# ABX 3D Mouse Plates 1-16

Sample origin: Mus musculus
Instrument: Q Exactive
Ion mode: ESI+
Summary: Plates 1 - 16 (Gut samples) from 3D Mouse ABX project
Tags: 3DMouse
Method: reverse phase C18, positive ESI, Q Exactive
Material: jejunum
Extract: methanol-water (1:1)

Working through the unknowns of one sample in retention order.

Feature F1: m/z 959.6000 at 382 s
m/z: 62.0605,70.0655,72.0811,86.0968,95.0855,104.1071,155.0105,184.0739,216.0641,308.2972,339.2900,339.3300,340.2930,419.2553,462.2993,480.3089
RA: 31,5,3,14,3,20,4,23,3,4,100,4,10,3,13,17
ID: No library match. No formula scored well. By mass alone: 104.1071 C5H14NO+, 86.0968 C5H12N+, 62.0605 C2H8NO+.

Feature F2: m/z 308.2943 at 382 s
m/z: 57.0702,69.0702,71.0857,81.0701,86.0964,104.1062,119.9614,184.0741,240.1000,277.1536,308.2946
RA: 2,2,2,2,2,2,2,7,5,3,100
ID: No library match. No formula scored well. By mass alone: 86.0964 C5H12N+, 81.0701 C6H9+, 71.0857 C5H11+, 69.0702 C5H9+, 57.0702 C4H9+.

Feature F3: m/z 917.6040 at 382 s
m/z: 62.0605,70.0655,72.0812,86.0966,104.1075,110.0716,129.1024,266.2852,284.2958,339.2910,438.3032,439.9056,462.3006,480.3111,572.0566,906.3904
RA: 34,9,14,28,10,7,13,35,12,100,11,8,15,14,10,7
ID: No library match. No formula scored well. By mass alone: 110.0716 C5H8N3+, 104.1075 C5H14NO+, 86.0966 C5H12N+, 72.0812 C4H10N+, 70.0655 C4H8N+, 62.0605 C2H8NO+.

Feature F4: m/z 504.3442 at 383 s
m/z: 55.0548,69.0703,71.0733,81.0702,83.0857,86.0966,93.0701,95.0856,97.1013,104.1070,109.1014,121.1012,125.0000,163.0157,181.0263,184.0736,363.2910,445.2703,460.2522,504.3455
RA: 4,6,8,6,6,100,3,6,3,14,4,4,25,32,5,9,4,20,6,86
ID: Ion formula probably C26H51NO6P+. Class: Glycerophospholipids. Confidence 0.84.
Annotated peaks: 504.3455 C26H51NO6P+ (precursor); 445.2703 C23H42O6P+ (C3H9N lost); 363.2910 C23H39O3+; 184.0736 C5H15NO4P+; 181.0263 C5H10O5P+; 163.0157 C5H8O4P+; 125.0000 C2H6O4P+; 104.1070 C5H14NO+; 95.0856 C7H11+; 86.0966 C5H12N+; 83.0857 C6H11+; 81.0702 C6H9+; 69.0703 C5H9+

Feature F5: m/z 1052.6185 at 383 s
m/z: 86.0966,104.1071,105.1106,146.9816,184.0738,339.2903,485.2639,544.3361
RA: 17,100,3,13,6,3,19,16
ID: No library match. No formula scored well. By mass alone: 104.1071 C5H14NO+, 86.0966 C5H12N+.

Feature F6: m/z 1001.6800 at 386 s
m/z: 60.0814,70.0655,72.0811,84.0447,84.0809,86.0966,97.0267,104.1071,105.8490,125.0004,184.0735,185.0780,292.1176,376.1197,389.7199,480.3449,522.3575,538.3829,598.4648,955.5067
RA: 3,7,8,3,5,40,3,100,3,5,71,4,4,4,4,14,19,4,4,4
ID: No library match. No formula scored well. By mass alone: 104.1071 C5H14NO+, 86.0966 C5H12N+, 72.0811 C4H10N+, 70.0655 C4H8N+.

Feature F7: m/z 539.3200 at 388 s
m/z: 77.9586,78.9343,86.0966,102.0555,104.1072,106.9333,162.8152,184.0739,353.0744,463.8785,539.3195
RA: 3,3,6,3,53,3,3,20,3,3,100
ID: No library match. No formula scored well. By mass alone: 104.1072 C5H14NO+, 102.0555 C4H8NO2+, 86.0966 C5H12N+.

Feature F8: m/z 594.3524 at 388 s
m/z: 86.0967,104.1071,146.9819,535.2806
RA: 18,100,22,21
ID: A weak lead: LPC 22:4, C30H54NO7P, [M+Na]+. Confidence 0.62.
Annotated peaks: 535.2806 C27H45NaO7P+ (C3H9N lost); 146.9819 C2H5NaO4P+; 104.1071 C5H14NO+; 86.0967 C5H12N+

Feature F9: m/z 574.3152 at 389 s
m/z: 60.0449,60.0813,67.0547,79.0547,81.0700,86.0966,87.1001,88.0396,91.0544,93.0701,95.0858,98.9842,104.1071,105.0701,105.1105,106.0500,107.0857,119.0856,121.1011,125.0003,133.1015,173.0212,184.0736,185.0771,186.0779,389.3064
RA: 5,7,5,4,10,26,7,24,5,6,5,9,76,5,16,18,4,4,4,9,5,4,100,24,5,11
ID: Probably LPS 22:4, C28H48NO9P, as [M+H]+. Confidence 0.72.
Annotated peaks: 389.3064 C25H41O3+; 184.0736 C5H15NO4P+; 133.1015 C10H13+; 125.0003 C2H6O4P+; 121.1011 C9H13+; 119.0856 C9H11+; 107.0857 C8H11+; 106.0500 C3H8NO3+; 105.0701 C8H9+; 104.1071 C5H14NO+; 98.9842 H4O4P+; 95.0858 C7H11+; 93.0701 C7H9+; 91.0544 C7H7+; 88.0396 C3H6NO2+; 86.0966 C5H12N+; 81.0700 C6H9+; 67.0547 C5H7+; 60.0813 C3H10N+; 60.0449 C2H6NO+

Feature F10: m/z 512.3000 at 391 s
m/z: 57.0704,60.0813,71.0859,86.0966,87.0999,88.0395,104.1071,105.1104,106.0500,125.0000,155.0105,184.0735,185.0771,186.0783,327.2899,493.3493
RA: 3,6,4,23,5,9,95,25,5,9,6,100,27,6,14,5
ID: A weak lead: LPS 17:0, C23H46NO9P, [M+H]+. Confidence 0.62.
Annotated peaks: 327.2899 C20H39O3+; 184.0735 C5H15NO4P+; 155.0105 C3H8O5P+; 125.0000 C2H6O4P+; 106.0500 C3H8NO3+; 104.1071 C5H14NO+; 88.0395 C3H6NO2+; 86.0966 C5H12N+; 60.0813 C3H10N+

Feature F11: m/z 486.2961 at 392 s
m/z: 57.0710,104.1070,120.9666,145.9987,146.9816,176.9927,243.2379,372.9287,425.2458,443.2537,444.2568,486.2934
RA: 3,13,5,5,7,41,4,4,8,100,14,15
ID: Probably LPE O-18:2, C23H46NO6P, as [M+Na]+. Confidence 0.89.
Annotated peaks: 486.2934 C23H46NNaO6P+ (precursor); 443.2537 C21H41NaO6P+ (C2H5N lost); 176.9927 C3H7NaO5P+; 146.9816 C2H5NaO4P+; 145.9987 C2H6NNaO3P+; 104.1070 C5H14NO+

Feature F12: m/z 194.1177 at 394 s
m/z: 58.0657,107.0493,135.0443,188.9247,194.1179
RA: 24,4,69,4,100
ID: Tentatively (4-carboxyphenyl)methyl-trimethylazanium, C[N+](C)(C)Cc1ccc(C(=O)O)cc1 (C11H16NO2, [M]+). Confidence 0.58.
Ranked candidates for C11H16NO2 [M]+: (4-carboxyphenyl)methyl-trimethylazanium, C[N+](C)(C)Cc1ccc(C(=O)O)cc1 (58%); (3-carboxyphenyl)methyl-trimethylazanium, C[N+](C)(C)Cc1cccc(C(=O)O)c1 (6%); none of these (36%)
Annotated peaks: 194.1179 C11H16NO2+ (precursor); 135.0443 C8H7O2+ (C3H9N lost); 107.0493 C7H7O+ (C4H9NO lost); 58.0657 C3H8N+

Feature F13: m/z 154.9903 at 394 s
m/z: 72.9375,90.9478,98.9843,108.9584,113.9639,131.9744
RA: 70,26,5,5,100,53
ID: Reads as inorganic or metal-containing ion. Confidence 0.80.

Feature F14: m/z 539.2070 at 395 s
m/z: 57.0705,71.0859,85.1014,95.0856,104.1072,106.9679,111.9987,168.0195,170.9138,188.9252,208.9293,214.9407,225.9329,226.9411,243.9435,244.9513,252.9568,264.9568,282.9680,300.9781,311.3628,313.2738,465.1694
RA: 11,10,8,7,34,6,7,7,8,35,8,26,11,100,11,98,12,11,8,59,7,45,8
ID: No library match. No formula scored well. By mass alone: 104.1072 C5H14NO+, 95.0856 C7H11+, 85.1014 C6H13+, 71.0859 C5H11+, 57.0705 C4H9+.

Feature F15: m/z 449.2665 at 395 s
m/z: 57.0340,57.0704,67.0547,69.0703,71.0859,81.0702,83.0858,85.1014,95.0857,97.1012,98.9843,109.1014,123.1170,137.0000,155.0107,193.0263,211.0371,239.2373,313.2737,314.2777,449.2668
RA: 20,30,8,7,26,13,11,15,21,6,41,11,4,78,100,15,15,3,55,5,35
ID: Ion C22H42O7P+, likely [M+H]+ of C22H41O7P; structure open. Another ion of the same compound would help confirm this. Confidence 0.80.
Annotated peaks: 449.2668 C22H42O7P+ (precursor); 313.2737 C19H37O3+; 211.0371 C6H12O6P+; 193.0263 C6H10O5P+; 155.0107 C3H8O5P+; 137.0000 C3H6O4P+; 123.1170 C9H15+; 109.1014 C8H13+; 98.9843 H4O4P+; 97.1012 C7H13+; 95.0857 C7H11+; 85.1014 C6H13+; 83.0858 C6H11+; 81.0702 C6H9+; 71.0859 C5H11+; 69.0703 C5H9+; 67.0547 C5H7+; 57.0704 C4H9+; 57.0340 C3H5O+

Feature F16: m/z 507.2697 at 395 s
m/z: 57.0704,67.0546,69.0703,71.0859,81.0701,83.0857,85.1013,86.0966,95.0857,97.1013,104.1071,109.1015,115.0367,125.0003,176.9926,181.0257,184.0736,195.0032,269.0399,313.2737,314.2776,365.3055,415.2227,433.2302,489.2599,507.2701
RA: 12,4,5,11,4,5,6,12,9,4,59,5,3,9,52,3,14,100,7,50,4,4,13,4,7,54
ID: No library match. No formula scored well. By mass alone: 109.1015 C8H13+, 104.1071 C5H14NO+, 95.0857 C7H11+, 86.0966 C5H12N+, 85.1013 C6H13+, 71.0859 C5H11+, 57.0704 C4H9+.

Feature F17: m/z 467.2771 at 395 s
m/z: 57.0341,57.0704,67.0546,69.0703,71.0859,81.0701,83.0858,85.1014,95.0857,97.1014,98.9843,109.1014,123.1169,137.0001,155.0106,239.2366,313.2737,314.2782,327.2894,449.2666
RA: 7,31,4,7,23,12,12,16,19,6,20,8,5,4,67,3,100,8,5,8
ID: Ion formula probably C22H44O8P+. Class: Glycerophospholipids. Confidence 0.68.
Annotated peaks: 449.2666 C22H42O7P+ (H2O lost); 327.2894 C20H39O3+; 313.2737 C19H37O3+; 155.0106 C3H8O5P+; 137.0001 C3H6O4P+; 123.1169 C9H15+; 109.1014 C8H13+; 98.9843 H4O4P+; 97.1014 C7H13+; 95.0857 C7H11+; 85.1014 C6H13+; 83.0858 C6H11+; 81.0701 C6H9+; 71.0859 C5H11+; 69.0703 C5H9+; 67.0546 C5H7+; 57.0704 C4H9+; 57.0341 C3H5O+

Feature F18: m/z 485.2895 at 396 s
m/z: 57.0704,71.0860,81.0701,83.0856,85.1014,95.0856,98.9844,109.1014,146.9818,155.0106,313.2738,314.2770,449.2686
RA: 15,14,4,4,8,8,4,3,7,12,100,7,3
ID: A weak lead: LPG 16:0, C22H45O9P, [M+H]+. Confidence 0.66.
Annotated peaks: 313.2738 C19H37O3+; 155.0106 C3H8O5P+; 98.9844 H4O4P+; 95.0856 C7H11+; 85.1014 C6H13+; 83.0856 C6H11+; 71.0860 C5H11+; 57.0704 C4H9+

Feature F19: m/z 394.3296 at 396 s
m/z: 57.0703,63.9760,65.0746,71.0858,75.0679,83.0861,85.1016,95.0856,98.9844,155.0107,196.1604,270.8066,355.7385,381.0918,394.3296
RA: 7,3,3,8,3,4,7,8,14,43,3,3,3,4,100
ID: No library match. No formula scored well. By mass alone: 95.0856 C7H11+, 85.1016 C6H13+, 83.0861 C6H11+, 71.0858 C5H11+, 57.0703 C4H9+.
